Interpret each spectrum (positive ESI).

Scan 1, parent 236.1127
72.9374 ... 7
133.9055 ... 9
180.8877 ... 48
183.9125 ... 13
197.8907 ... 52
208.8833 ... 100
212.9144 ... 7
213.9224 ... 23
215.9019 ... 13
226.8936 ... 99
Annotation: Likely inorganic or metal-containing ion. Retention time: 0.1 min.

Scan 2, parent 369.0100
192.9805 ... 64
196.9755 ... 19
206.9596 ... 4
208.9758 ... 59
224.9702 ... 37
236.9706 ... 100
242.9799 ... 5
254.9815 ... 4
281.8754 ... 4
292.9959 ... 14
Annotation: Likely inorganic or metal-containing ion. Retention time: 0.4 min.

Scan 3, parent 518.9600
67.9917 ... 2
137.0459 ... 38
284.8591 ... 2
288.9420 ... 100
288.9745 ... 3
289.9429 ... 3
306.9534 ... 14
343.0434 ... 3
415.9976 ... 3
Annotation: Likely inorganic or metal-containing ion. Retention time: 0.4 min.

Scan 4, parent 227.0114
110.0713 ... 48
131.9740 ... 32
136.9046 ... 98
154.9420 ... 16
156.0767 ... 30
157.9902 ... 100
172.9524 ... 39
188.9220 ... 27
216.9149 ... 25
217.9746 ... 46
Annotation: Likely inorganic or metal-containing ion. Retention time: 0.4 min.

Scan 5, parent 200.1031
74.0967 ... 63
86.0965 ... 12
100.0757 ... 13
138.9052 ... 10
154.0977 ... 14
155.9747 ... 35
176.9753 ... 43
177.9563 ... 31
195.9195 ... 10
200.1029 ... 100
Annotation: The ion is C8H14N3O3+. Possibly formed in the source. Retention time: 0.5 min.

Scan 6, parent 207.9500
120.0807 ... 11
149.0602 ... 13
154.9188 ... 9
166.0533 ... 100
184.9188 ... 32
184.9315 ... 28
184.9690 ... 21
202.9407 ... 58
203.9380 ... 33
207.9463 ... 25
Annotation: Likely inorganic or metal-containing ion. Retention time: 0.5 min.

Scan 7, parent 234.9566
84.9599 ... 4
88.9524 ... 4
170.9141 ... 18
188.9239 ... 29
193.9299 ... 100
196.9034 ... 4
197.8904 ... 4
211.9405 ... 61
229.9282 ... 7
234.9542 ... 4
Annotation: Likely inorganic or metal-containing ion. Retention time: 0.9 min.

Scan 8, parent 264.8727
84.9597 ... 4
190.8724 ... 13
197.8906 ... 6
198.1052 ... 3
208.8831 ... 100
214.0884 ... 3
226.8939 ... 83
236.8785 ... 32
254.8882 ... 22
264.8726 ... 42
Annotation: Likely inorganic or metal-containing ion. Retention time: 1.1 min.

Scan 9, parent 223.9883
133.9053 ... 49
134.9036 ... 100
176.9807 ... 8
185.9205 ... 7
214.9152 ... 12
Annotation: Likely inorganic or metal-containing ion. Retention time: 1.1 min.

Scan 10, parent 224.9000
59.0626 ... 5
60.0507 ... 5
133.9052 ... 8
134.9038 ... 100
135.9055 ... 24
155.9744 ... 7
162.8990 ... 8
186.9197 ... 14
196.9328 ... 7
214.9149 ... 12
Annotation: Likely inorganic or metal-containing ion. Retention time: 1.1 min.

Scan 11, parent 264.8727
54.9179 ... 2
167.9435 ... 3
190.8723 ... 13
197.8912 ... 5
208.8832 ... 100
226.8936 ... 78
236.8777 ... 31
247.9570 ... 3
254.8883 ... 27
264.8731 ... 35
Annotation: Likely inorganic or metal-containing ion. Retention time: 1.6 min.

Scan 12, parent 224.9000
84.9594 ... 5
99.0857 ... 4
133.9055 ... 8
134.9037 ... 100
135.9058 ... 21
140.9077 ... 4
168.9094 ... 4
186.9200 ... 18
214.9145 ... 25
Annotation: Likely inorganic or metal-containing ion. Retention time: 1.7 min.

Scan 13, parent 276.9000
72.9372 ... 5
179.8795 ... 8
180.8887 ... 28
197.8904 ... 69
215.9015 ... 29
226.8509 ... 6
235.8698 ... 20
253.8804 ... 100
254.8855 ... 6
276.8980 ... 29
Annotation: Likely inorganic or metal-containing ion. Retention time: 2.1 min.

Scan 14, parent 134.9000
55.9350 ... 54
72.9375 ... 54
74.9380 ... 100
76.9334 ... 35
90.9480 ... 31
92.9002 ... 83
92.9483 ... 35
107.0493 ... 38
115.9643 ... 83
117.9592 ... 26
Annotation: Likely inorganic or metal-containing ion. Retention time: 2.3 min.

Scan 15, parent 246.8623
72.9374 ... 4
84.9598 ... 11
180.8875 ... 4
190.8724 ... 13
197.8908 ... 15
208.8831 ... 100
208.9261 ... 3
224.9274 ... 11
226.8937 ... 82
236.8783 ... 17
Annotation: Likely inorganic or metal-containing ion. Retention time: 2.4 min.

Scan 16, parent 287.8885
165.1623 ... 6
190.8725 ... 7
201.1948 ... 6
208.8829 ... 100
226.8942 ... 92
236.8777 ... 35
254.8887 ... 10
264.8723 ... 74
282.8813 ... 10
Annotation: Likely inorganic or metal-containing ion. Retention time: 2.6 min.

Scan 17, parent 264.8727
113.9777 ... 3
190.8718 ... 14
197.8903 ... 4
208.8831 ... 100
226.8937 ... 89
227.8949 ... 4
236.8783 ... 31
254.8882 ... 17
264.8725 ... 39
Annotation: Likely inorganic or metal-containing ion. Retention time: 2.6 min.

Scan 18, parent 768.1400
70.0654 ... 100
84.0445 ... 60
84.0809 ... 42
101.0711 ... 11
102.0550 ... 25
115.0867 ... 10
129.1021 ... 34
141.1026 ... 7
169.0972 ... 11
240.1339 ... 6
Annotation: Not annotated. Retention time: 3.0 min.

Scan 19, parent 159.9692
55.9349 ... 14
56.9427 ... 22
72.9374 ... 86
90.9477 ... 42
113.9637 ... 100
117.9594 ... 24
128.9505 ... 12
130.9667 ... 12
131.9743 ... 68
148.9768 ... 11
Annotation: Likely inorganic or metal-containing ion. Retention time: 3.0 min.

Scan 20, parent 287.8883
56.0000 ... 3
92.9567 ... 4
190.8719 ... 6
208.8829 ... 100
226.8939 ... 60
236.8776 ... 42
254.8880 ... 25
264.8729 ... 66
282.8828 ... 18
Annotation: Likely inorganic or metal-containing ion. Retention time: 3.1 min.

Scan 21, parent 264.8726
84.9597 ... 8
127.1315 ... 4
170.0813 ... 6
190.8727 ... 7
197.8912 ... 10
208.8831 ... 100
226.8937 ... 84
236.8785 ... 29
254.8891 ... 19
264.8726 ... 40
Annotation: Likely inorganic or metal-containing ion. Retention time: 3.1 min.

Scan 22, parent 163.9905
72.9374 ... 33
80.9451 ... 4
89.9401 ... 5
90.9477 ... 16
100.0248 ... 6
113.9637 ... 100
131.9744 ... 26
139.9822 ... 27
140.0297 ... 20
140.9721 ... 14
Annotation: Likely inorganic or metal-containing ion. Retention time: 3.4 min.

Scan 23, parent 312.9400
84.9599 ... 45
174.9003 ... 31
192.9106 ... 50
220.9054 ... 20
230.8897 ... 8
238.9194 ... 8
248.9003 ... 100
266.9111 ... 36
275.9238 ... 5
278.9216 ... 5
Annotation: Likely inorganic or metal-containing ion. Retention time: 4.0 min.

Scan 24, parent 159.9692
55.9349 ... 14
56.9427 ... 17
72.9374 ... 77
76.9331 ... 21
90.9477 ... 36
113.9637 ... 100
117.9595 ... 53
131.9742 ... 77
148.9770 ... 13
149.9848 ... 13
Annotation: Likely inorganic or metal-containing ion. Retention time: 4.0 min.

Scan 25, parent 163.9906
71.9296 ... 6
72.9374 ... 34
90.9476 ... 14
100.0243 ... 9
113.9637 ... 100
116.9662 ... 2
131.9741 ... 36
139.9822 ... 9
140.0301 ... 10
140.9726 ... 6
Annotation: Likely inorganic or metal-containing ion. Retention time: 4.1 min.

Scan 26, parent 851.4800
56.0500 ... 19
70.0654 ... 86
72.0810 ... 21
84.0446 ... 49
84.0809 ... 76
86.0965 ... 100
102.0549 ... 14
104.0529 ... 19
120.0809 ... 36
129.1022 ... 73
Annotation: Unassigned. Retention time: 4.1 min.

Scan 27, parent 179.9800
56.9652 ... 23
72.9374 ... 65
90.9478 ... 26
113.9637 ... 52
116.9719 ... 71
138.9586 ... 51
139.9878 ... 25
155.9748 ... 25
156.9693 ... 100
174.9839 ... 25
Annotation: Likely inorganic or metal-containing ion. Retention time: 4.2 min.

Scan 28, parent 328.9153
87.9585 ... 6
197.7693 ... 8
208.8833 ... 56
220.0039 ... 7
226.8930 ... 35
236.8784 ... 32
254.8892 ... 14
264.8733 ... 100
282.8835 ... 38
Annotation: Likely inorganic or metal-containing ion. Retention time: 4.3 min.

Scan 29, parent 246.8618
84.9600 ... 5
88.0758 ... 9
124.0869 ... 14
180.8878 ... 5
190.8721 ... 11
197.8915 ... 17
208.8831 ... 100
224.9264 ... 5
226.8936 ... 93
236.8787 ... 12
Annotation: Likely inorganic or metal-containing ion. Retention time: 4.5 min.

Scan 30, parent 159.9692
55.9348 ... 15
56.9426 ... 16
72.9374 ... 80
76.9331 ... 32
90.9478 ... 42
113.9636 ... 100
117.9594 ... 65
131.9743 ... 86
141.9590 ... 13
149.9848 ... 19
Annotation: Likely inorganic or metal-containing ion. Retention time: 4.5 min.

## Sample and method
Organism: Mus musculus
MS platform: Q Exactive
Preparation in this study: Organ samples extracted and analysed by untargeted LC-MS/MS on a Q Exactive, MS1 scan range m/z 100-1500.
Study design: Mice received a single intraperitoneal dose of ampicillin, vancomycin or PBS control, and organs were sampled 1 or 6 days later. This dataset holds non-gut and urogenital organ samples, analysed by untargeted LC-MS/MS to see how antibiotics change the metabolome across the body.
Sample: sex: female
Title: ABX 3D Mouse Plates 22-28
Keywords: 3DMouse
